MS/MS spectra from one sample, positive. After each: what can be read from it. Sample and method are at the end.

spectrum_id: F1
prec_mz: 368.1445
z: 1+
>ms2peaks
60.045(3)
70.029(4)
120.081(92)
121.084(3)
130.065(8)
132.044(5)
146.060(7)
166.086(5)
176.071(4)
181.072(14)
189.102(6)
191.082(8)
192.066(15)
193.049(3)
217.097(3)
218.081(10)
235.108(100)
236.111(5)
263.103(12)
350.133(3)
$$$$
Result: Tentatively Asp-Phe-Ser, NC(CC(=O)O)C(=O)NC(Cc1ccccc1)C(=O)NC(CO)C(=O)O or a related isomer (C16H21N3O7, [M+H]+). Confidence 0.52. RT 66 s.
Possible structures for C16H21N3O7 [M+H]+ (probability): Asp-Phe-Ser, NC(CC(=O)O)C(=O)NC(Cc1ccccc1)C(=O)NC(CO)C(=O)O (0.24); NC(CC(=O)NC(Cc1ccccc1)C(=O)NC(CO)C(=O)O)C(=O)O (in silico) (0.05); something else (0.71)
Peaks: 120.081: C8H10N+; 130.065: C9H8N+; 132.044: C8H6NO+; 146.060: C9H8NO+; 166.086: C9H12NO2+; 189.102: C11H13N2O+ (loss of C5H9NO6); 191.082: C10H11N2O2+ (loss of C6H11NO5); 192.066: C10H10NO3+ (loss of C6H12N2O4); 218.081: C12H12NO3+ (loss of C4H10N2O4); 235.108: C12H15N2O3+ (loss of C4H7NO4); 263.103: C13H15N2O4+ (loss of C3H7NO3)

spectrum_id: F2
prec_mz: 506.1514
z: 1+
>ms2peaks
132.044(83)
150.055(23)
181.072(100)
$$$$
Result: Best ion formula, uncertain: C21H24N5O10+. Confidence 0.61. RT 62 s.
Possible structures for C21H23N5O10 [M+H]+ (probability): Cn1c(=O)c2c(ncn2CNc2ccccc2C(=O)OC2OC(C(=O)O)C(O)C(O)C2O)n(C)c1=O (in silico) (0.16); something else (0.84)
Peaks: 132.044: C8H6NO+; 150.055: C8H8NO2+; 181.072: C7H9N4O2+

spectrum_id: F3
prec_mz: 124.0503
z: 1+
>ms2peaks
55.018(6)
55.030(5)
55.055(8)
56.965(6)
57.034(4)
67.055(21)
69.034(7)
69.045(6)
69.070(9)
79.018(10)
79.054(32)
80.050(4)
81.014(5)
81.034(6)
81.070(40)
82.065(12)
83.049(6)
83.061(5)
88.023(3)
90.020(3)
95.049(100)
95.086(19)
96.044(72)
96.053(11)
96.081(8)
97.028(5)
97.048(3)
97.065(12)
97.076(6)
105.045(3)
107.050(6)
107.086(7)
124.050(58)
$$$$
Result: The ion is C5H6N3O+. Possibly formed in the source. RT 65 s.

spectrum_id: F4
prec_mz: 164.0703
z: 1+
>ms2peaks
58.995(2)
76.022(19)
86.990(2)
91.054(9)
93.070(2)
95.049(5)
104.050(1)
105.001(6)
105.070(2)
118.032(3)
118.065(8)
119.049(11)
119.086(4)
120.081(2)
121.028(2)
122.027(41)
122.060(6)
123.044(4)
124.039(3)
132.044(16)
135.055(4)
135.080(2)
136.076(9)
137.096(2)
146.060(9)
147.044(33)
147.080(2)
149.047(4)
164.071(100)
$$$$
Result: The ion is C9H10NO2+. Confidence 0.98. RT 64 s.
Peaks: 91.054: C7H7+ (loss of C2H3NO2); 93.070: C7H9+ (loss of C2HNO2); 95.049: C6H7O+ (loss of C3H3NO); 105.070: C8H9+ (loss of CHNO2); 118.065: C8H8N+ (loss of CH2O2); 119.049: C8H7O+ (loss of CH3NO); 120.081: C8H10N+ (loss of CO2); 122.060: C7H8NO+ (loss of C2H2O); 123.044: C7H7O2+ (loss of C2H3N); 124.039: C6H6NO2+ (loss of C3H4); 132.044: C8H6NO+ (loss of CH4O); 136.076: C8H10NO+ (loss of CO); 146.060: C9H8NO+ (loss of H2O); 147.044: C9H7O2+ (loss of NH3); 164.071: C9H10NO2+ precursor

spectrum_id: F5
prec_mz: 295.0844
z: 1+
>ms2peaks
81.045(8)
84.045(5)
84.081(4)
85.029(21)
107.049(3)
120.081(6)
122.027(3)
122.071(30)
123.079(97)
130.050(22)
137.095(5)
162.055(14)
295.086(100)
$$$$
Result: Best ion formula, uncertain: C12H15N4O3S+. Confidence 0.72. RT 66 s.
Possible structures for C12H14N4O3S [M+H]+ (probability): Cc1ncc(Cn2c(C)c(CC(=O)O)sc2=O)c(N)n1 (in silico) (0.13); something else (0.87)
Peaks: 81.045: C4H5N2+; 84.045: C4H6NO+; 84.081: C5H10N+; 85.029: C4H5O2+; 120.081: C8H10N+ (loss of C4H5N3O3S); 122.071: C6H8N3+ (loss of C6H7NO3S); 123.079: C6H9N3+•; 130.050: C5H8NO3+ (loss of C7H7N3S); 162.055: C9H8NO2+ (loss of C3H7N3OS); 295.086: C12H15N4O3S+ precursor

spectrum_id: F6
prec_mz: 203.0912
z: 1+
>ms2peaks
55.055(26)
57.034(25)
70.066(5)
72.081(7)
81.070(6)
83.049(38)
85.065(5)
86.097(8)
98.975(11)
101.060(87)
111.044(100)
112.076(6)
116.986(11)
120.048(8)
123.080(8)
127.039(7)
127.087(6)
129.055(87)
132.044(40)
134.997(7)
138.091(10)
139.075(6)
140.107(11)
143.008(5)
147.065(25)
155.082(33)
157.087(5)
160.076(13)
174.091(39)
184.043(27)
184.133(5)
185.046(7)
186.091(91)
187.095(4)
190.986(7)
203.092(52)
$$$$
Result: The ion is C9H15O5+. A better scan would help confirm this. Confidence 0.98. RT 62 s.
Possible structures (probability): 6-(2,3-dihydroxypropoxy)-6-oxohexanoic acid, O=C(O)CCCCC(=O)OCC(O)CO as [M+H-H2O]+ (0.08); 6-(oxiran-2-ylmethoxy)-6-oxohexanoic acid, O=C(O)CCCCC(=O)OCC1CO1 as [M+H]+ (0.03); O=C1CCCCC(=O)OCC(O)CO1 as [M+H]+ (in silico) (0.03); something else (0.86)
Peaks: 55.055: C4H7+ (loss of C5H8O5); 57.034: C3H5O+ (loss of C6H10O4); 81.070: C6H9+ (loss of C3H6O5); 83.049: C5H7O+ (loss of C4H8O4); 85.065: C5H9O+ (loss of C4H6O4); 101.060: C5H9O2+ (loss of C4H6O3); 111.044: C6H7O2+ (loss of C3H8O3); 123.080: C8H11O+ (loss of CH4O4); 127.039: C6H7O3+ (loss of C3H8O2); 129.055: C6H9O3+ (loss of C3H6O2); 139.075: C8H11O2+ (loss of CH2O2 + H2O); 147.065: C6H11O4+ (loss of C3H4O); 203.092: C9H15O5+ precursor

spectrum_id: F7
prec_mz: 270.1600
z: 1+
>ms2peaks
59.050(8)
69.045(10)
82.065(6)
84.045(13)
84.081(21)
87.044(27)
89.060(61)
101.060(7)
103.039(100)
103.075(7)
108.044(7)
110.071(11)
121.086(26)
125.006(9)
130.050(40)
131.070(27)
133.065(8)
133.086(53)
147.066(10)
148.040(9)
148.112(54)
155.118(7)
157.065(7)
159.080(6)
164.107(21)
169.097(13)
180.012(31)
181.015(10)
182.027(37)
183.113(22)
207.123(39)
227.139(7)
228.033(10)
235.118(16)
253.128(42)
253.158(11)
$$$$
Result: Low-mass fragments fit 164.107 C10H14NO+, 148.112 C10H14N+, 110.071 C5H8N3+, 108.044 C6H6NO+, 89.060 C4H9O2+, 84.081 C5H10N+, 84.045 C4H6NO+, 82.065 C5H8N+, 69.045 C3H5N2+, 59.050 C3H7O+. RT 66 s.

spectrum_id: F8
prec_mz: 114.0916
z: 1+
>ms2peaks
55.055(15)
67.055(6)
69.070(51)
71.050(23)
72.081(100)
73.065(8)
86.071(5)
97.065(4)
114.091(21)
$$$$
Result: Likely formula C6H11NO ([M+H]+, ion C6H12NO+). Confidence 0.74. RT 62 s.
Peaks: 55.055: C4H7+ (loss of C2H5NO); 67.055: C5H7+ (loss of CH5NO); 69.070: C5H9+ (loss of CH3NO); 71.050: C4H7O+ (loss of C2H5N); 72.081: C4H10N+ (loss of C2H2O); 73.065: C4H9O+ (loss of C2H3N); 114.091: C6H12NO+ precursor

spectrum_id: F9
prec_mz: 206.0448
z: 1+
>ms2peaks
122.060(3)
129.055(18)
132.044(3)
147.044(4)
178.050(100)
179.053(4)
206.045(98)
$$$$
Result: Tentatively xanthurenic acid, O=C(O)c1cc(O)c2cccc(O)c2n1 (C10H7NO4, [M+H]+). Class: Quinolines and derivatives. Confidence 0.56. RT 62 s.
Possible structures for C10H7NO4 [M+H]+ (probability): xanthurenic acid, O=C(O)c1cc(O)c2cccc(O)c2n1 (0.56); 6-hydroxykynurenic acid, O=C(O)c1cc(=O)c2cc(O)ccc2[nH]1 (0.05); something else (0.39)
Peaks: 147.044: C9H7O2+ (loss of CHNO2); 178.050: C9H8NO3+ (loss of CO); 206.045: C10H8NO4+ precursor

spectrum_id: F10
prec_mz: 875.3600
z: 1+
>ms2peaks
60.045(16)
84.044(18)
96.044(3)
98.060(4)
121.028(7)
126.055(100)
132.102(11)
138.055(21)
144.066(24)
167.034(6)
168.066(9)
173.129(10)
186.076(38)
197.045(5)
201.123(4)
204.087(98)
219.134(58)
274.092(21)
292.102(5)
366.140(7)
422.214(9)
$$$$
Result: Best ion formula, uncertain: C34H59N4O22+. Confidence 0.68. RT 64 s.
Peaks: 60.045: C2H6NO+; 84.044: C4H6NO+; 121.028: C7H5O2+; 126.055: C6H8NO2+; 132.102: C6H14NO2+; 138.055: C7H8NO2+; 144.066: C6H10NO3+; 167.034: C8H7O4+; 168.066: C8H10NO3+; 173.129: C8H17N2O2+; 186.076: C8H12NO4+; 197.045: C9H9O5+; 204.087: C8H14NO5+; 219.134: C9H19N2O4+; 274.092: C11H16NO7+; 366.140: C14H24NO10+

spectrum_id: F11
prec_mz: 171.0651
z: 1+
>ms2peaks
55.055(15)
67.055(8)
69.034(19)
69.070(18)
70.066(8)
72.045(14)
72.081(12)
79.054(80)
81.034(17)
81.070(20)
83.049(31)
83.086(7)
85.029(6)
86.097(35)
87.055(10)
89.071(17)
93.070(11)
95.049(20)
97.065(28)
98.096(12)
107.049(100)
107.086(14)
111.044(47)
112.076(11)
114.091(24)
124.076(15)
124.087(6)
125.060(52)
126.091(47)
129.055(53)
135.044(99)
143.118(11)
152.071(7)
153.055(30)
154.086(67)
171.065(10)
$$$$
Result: Losses from the precursor: 2 H2O to 135.044, C2H2O to 129.055, CH2O2 to 125.060, CH2O2 + H2O to 107.049. Low-mass fragments fit 153.055 C8H9O3+, 129.055 C6H9O3+, 125.060 C7H9O2+, 111.044 C6H7O2+, 107.049 C7H7O+, 97.065 C6H9O+, 95.049 C6H7O+, 93.070 C7H9+, 89.071 C3H9N2O+, 85.029 C4H5O2+, 83.086 C6H11+, 83.049 C5H7O+, 81.070 C6H9+, 81.034 C5H5O+, 79.054 C6H7+, 69.070 C5H9+, 69.034 C4H5O+, 67.055 C5H7+, 55.055 C4H7+. RT 67 s.

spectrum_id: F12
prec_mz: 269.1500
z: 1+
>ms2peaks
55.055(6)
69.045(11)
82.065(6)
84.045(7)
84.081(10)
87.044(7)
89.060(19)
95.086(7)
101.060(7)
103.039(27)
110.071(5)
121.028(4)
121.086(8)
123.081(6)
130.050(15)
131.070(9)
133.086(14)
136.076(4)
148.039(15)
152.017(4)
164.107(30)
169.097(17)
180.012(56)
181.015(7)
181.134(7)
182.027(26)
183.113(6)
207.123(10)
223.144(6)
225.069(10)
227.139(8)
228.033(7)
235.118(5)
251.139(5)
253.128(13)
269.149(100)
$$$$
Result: Best ion formula, uncertain: C13H21N2O4+. A better scan would help confirm this. Confidence 0.83. RT 67 s.
Peaks: 55.055: C4H7+; 69.045: C3H5N2+; 82.065: C5H8N+ (loss of C8H13NO4); 84.045: C4H6NO+ (loss of C9H15NO3); 84.081: C5H10N+ (loss of C8H11NO4); 87.044: C4H7O2+ (loss of C9H14N2O2); 89.060: C4H9O2+ (loss of C9H12N2O2); 95.086: C7H11+ (loss of C6H10N2O4); 101.060: C5H9O2+ (loss of C8H12N2O2); 103.039: C4H7O3+ (loss of C9H14N2O); 121.028: C7H5O2+ (loss of C6H16N2O2); 121.086: C5H13O3+ (loss of C8H8N2O); 123.081: C8H11O+ (loss of C5H10N2O3); 130.050: C5H8NO3+ (loss of C8H13NO); 131.070: C6H11O3+ (loss of C7H10N2O); 133.086: C6H13O3+ (loss of C7H8N2O); 136.076: C8H10NO+ (loss of C5H11NO3); 164.107: C10H14NO+ (loss of C3H7NO3); 169.097: C8H13N2O2+ (loss of C5H8O2); 181.134: C10H17N2O+ (loss of C3H4O3); 183.113: C9H15N2O2+ (loss of C4H6O2); 223.144: C12H19N2O2+ (loss of CH2O2); 227.139: C11H19N2O3+ (loss of C2H2O); 251.139: C13H19N2O3+ (loss of H2O); 269.149: C13H21N2O4+ precursor

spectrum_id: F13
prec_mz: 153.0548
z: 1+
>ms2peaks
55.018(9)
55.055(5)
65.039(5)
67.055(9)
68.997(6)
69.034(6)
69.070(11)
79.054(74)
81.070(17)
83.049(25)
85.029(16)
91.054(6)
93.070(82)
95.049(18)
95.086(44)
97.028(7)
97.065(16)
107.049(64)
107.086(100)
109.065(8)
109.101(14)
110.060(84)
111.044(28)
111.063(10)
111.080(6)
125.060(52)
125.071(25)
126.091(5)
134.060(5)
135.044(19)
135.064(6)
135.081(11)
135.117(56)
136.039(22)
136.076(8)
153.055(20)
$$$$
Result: Likely formula C8H8O3 ([M+H]+, ion C8H9O3+). Confidence 0.89. RT 69 s.
Possible structures for C8H8O3 [M+H]+ (probability): 6,8a-dihydro-4aH-pyrano[3,2-b]pyran-2-one, O=C1C=CC2OCC=CC2O1 (0.06); CC1OC1C=C1C=CC(=O)O1 (in silico) (0.06); 5-[(E)-4-hydroxybut-2-enylidene]furan-2-one, O=C1C=CC(=CC=CCO)O1 (0.03); something else (0.85)
Peaks: 55.018: C3H3O+ (loss of C5H6O2); 55.055: C4H7+ (loss of C4H2O3); 65.039: C5H5+ (loss of C3H4O3); 67.055: C5H7+ (loss of C3H2O3); 68.997: C3HO2+ (loss of C5H8O); 69.034: C4H5O+ (loss of C4H4O2); 69.070: C5H9+ (loss of C3O3); 79.054: C6H7+ (loss of C2H2O3); 81.070: C6H9+ (loss of C2O3); 83.049: C5H7O+ (loss of C3H2O2); 85.029: C4H5O2+ (loss of C4H4O); 91.054: C7H7+ (loss of CH2O3); 95.049: C6H7O+ (loss of C2H2O2); 97.028: C5H5O2+ (loss of C3H4O); 97.065: C6H9O+ (loss of C2O2); 107.049: C7H7O+ (loss of CH2O2); 109.065: C7H9O+ (loss of CO2); 111.044: C6H7O2+ (loss of C2H2O); 125.060: C7H9O2+ (loss of CO); 135.044: C8H7O2+ (loss of H2O); 153.055: C8H9O3+ precursor

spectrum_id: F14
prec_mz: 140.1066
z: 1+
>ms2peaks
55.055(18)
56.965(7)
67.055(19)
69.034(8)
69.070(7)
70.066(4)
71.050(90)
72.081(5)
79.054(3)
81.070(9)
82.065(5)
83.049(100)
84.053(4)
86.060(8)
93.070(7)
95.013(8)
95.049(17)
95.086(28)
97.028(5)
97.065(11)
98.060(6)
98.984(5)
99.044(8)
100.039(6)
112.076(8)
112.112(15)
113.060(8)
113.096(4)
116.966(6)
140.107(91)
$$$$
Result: Likely formula C8H13NO ([M+H]+, ion C8H14NO+). Confidence 0.72. RT 61 s.
Peaks: 55.055: C4H7+ (loss of C4H7NO); 67.055: C5H7+ (loss of C3H7NO); 69.034: C4H5O+ (loss of C4H9N); 69.070: C5H9+ (loss of C3H5NO); 70.066: C4H8N+ (loss of C4H6O); 71.050: C4H7O+ (loss of C4H7N); 72.081: C4H10N+ (loss of C4H4O); 81.070: C6H9+ (loss of C2H5NO); 82.065: C5H8N+ (loss of C3H6O); 83.049: C5H7O+ (loss of C3H7N); 86.060: C4H8NO+ (loss of C4H6); 93.070: C7H9+ (loss of CH5NO); 95.049: C6H7O+ (loss of C2H7N); 95.086: C7H11+ (loss of CH3NO); 97.065: C6H9O+ (loss of C2H5N); 98.060: C5H8NO+ (loss of C3H6); 112.076: C6H10NO+ (loss of C2H4); 112.112: C7H14N+ (loss of CO); 140.107: C8H14NO+ precursor

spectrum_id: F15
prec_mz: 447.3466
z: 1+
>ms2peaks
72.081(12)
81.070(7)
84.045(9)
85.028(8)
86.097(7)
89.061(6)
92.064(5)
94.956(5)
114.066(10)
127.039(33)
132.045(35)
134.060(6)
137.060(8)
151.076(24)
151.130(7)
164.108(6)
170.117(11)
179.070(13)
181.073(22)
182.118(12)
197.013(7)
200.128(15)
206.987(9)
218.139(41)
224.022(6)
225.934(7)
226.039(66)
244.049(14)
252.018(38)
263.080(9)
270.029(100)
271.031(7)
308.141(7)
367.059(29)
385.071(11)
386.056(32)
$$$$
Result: Best ion formula, uncertain: C28H47O4+. A better scan would help confirm this. Much of the strong signal is not assigned to this ion. RT 64 s.

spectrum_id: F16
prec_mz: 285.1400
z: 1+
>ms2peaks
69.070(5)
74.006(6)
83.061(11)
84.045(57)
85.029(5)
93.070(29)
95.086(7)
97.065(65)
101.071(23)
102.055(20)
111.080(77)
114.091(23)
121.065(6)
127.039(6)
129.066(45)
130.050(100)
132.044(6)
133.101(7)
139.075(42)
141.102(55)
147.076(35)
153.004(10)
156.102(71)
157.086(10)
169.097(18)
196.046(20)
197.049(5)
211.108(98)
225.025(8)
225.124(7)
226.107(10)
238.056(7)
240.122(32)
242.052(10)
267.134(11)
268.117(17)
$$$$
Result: Low-mass fragments fit 156.102 C8H14NO2+, 147.076 C5H11N2O3+, 133.101 C10H13+, 95.086 C7H11+, 93.070 C7H9+, 85.029 C4H5O2+, 84.045 C4H6NO+, 83.061 C4H7N2+, 69.070 C5H9+. RT 63 s.

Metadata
Organism or sample type: Homo sapiens
Acquired on: Q Exactive
Sample metadata: material: urine; clinical group: healthy; method: C18 positive ESI, Q Exactive; extract: methanol
Data set: Amerindians UrbanizationGradient
